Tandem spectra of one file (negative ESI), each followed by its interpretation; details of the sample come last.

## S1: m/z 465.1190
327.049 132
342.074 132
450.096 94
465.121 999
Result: Best ion formula, uncertain: C25H21O9-.
Candidates for C25H22O9 [M-H]-, with the chance of each: COc1ccc(-c2c(-c3cc(OC)c(OC)c(OC)c3)oc3cc(O)cc(O)c3c2=O)cc1O (0.10); not listed (0.90)

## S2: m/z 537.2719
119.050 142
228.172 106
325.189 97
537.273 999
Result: Assigned ions: 325.189 C15H25N4O4-, 228.172 C11H22N3O2-, 119.050 C8H7O-. Best ion formula, uncertain: C29H37N4O6-.

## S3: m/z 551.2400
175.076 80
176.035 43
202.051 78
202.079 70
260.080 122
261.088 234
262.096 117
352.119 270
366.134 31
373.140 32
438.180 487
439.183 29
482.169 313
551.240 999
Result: Fragments: 352.119 C20H18NO5-, 261.088 C13H13N2O4-, 202.051 C11H8NO3-, 175.076 C11H11O2-. C30H35N2O8-; most likely C30H36N2O8 as [M-H]-. No structure assigned.
